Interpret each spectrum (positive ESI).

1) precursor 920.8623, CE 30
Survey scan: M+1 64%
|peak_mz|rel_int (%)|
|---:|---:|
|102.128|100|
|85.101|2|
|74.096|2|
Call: Tentative composition C58H114NO6+. RT = 25.9 min

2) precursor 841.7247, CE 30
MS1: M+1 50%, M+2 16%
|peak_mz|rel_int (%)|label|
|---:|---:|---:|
|841.724|100|C52H98NaO6+ (precursor)|
|563.503|23|C36H67O4+|
|71.085|19|C5H11+|
|585.485|18|C36H66NaO4+|
|95.085|18|C7H11+|
|109.101|15|C8H13+|
|85.101|14|C6H13+|
|81.070|14|C6H9+|
|83.086|13|C6H11+|
|123.117|12|C9H15+|
|92.013|9||
|549.488|9|C35H65O4+|
|97.101|9|C7H13+|
|587.504|8||
|599.502|8||
|577.519|8|C37H69O4+|
|69.070|7|C5H9+|
|571.471|7||
|551.503|6|C35H67O4+|
|67.054|6|C5H7+|
|92.006|5||
|573.485|5||
|121.101|5|C9H13+|
|537.490|5||
|135.117|5|C10H15+|
|111.117|4|C8H15+|
|565.516|4||
|239.237|4|C16H31O+|
Call: Likely formula C52H98O6 ([M+Na]+, ion C52H98NaO6+). Class: Glycerolipids. RT = 25.9 min

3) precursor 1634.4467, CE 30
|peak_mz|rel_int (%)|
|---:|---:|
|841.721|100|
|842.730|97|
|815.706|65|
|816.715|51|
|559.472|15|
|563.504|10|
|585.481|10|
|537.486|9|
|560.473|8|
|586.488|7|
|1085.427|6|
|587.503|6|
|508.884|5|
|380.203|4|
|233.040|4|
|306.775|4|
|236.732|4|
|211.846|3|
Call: Tentative composition C104H193O12+. This ion alone may not settle the call. Some main peaks are unassigned, so the spectrum may be mixed. RT = 25.9 min

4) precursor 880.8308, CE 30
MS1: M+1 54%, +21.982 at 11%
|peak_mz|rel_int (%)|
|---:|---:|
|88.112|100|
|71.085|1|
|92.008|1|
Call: Tentative composition C55H110NO6+. RT = 25.9 min

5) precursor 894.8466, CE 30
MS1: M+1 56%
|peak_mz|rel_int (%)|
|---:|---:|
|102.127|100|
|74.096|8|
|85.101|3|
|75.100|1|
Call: Tentative composition C56H112NO6+. RT = 25.9 min

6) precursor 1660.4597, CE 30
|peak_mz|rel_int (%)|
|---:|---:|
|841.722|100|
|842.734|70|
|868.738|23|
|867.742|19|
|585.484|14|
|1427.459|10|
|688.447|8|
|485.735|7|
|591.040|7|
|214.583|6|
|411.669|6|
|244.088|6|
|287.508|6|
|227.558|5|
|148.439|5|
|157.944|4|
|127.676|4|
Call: Composition C104H196NaO12+; not identified further. This ion alone may not settle the call. Some main peaks are unassigned, so the spectrum may be mixed. RT = 25.9 min

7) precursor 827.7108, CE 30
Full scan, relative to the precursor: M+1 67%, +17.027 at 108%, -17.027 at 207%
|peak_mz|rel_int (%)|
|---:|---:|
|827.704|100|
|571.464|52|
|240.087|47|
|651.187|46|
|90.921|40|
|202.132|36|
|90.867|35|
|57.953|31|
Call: Tentative composition C51H96NaO6+. This ion alone may not settle the call. Some main peaks are unassigned, so the spectrum may be mixed. RT = 26.0 min

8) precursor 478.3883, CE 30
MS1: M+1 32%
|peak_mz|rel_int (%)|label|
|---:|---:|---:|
|88.112|100|C5H14N+|
Call: Tentative composition C29H52NO4+. Class: Steroids and steroid derivatives. A better scan would help confirm this. RT = 26.0 min

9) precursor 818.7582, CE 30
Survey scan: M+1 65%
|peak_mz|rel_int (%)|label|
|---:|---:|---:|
|561.489|100||
|95.085|75|C7H11+|
|81.070|69|C6H9+|
|83.085|60|C6H11+|
|69.070|53|C5H9+|
|547.475|48||
|92.011|41||
|97.101|37|C7H13+|
|575.498|36||
|109.101|36|C8H13+|
|121.101|31|C9H13+|
|67.054|29|C5H7+|
|237.221|22|C16H29O+|
|535.469|21|C34H63O4+|
|93.070|20|C7H9+|
|135.117|20|C10H15+|
|549.488|20|C35H65O4+|
|111.117|18|C8H15+|
|219.210|18|C16H27+|
|149.132|17|C11H17+|
|107.085|17|C8H11+|
|563.500|16||
|79.054|15|C6H7+|
|71.085|15|C5H11+|
|240.268|14|C16H34N+|
|123.116|13|C9H15+|
|57.070|12|C4H9+|
|471.446|11||
Call: Tentative composition C52H100NO5+. This ion alone may not settle the call. RT = 26.0 min

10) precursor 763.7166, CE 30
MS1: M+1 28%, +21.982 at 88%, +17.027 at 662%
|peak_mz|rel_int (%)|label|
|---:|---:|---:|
|57.070|100|C4H9+|
|71.085|93|C5H11+|
|85.101|85|C6H13+|
|57.034|35|C3H5O+|
|92.009|21||
|97.101|20|C7H13+|
|323.362|20||
|322.981|19||
Call: Tentative composition C49H95O5+. This ion alone may not settle the call. RT = 26.0 min

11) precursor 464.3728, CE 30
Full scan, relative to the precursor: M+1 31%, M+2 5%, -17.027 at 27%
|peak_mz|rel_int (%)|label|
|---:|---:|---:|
|74.096|100|C4H12N+|
|57.070|2||
|149.023|2||
|92.012|1||
Call: Tentative composition C28H50NO4+. RT = 26.0 min

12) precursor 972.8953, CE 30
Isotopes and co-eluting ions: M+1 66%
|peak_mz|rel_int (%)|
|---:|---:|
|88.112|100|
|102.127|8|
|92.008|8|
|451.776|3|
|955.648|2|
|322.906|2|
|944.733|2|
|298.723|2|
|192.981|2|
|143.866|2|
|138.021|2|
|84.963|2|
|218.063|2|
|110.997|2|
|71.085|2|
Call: Tentative composition C62H118NO6+. A better scan would help confirm this. RT = 26.0 min

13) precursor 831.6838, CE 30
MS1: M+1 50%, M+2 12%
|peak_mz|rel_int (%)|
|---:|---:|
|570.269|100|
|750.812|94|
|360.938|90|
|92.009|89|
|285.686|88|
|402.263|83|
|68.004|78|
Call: Tentative composition C50H96KO6+. This ion alone may not settle the call. Some main peaks are unassigned, so the spectrum may be mixed. RT = 26.0 min

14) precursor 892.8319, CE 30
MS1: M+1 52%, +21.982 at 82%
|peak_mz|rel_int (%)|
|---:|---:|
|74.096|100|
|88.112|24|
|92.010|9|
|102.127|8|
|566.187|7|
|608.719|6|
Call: Tentative composition C56H110NO6+. Class: Glycerolipids. RT = 26.0 min

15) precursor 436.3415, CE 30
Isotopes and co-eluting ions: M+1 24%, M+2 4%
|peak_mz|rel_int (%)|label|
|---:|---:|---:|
|149.023|100|C8H5O3+|
|167.034|15|C8H7O4+|
|71.085|13|C5H11+|
|57.070|9|C4H9+|
|92.012|3||
|242.108|2||
|232.114|2||
|246.127|2||
|75.928|2||
|58.990|2||
|54.065|2||
Call: Likely formula C26H42O4 ([M+NH4]+, ion C26H46NO4+). Class: Benzene and substituted derivatives. RT = 26.1 min.
Possible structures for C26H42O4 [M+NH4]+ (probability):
  Dinonyl phthalate, CCCCCCCCCOC(=O)c1ccccc1C(=O)OCCCCCCCCC: 0.11
  Octyl decyl phthalate, CCCCCCCCCCOC(=O)c1ccccc1C(=O)OCCCCCCCC: 0.05
  1-O-heptyl 2-O-undecyl benzene-1,2-dicarboxylate, CCCCCCCCCCCOC(=O)c1ccccc1C(=O)OCCCCCCC: 0.04
  bis(2-ethylheptyl) benzene-1,2-dicarboxylate, CCCCCC(CC)COC(=O)c1ccccc1C(=O)OCC(CC)CCCCC: 0.03
  something else: 0.77

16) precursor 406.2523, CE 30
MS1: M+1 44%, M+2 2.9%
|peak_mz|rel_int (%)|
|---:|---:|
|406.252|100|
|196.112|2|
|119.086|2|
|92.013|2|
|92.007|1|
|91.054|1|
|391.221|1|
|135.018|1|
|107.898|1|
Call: Tentatively diAMS, CC(C)(c1ccccc1)c1ccc(Nc2ccc(C(C)(C)c3ccccc3)cc2)cc1 (C30H31N, [M+H]+). RT = 26.1 min

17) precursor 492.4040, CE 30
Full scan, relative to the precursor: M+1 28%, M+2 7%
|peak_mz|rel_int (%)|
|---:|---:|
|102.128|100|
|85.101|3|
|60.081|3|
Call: Tentative composition C30H54NO4+. RT = 26.1 min

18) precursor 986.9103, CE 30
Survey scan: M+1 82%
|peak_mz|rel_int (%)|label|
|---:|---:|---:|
|102.128|100||
|85.101|6|C6H13+|
|92.009|2||
|92.013|2||
|704.843|1||
|171.011|1||
|909.609|1||
|183.212|1||
|118.920|1||
|88.112|1||
|77.045|1||
Call: Tentative composition C63H120NO6+. Class: Glycerolipids. RT = 26.1 min

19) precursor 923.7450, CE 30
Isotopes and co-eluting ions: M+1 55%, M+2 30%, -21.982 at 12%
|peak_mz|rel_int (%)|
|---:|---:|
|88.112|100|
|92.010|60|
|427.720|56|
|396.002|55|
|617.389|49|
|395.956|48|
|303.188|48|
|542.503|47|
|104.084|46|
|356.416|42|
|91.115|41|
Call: Composition C57H104KO6+; not identified further. This ion alone may not settle the call. Some main peaks are unassigned, so the spectrum may be mixed. RT = 26.1 min

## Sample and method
Organism: Mus musculus
Mass spectrometer: Thermo Q Exactive Orbitrap
Genotype: wild type
Treatment: even-chain fatty acid mix (FA 16:0, FA 16:1(9Z))
Dose: 100 uM
Material: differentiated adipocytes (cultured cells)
Strain: 3T3-L1
Time: 96 h
Title: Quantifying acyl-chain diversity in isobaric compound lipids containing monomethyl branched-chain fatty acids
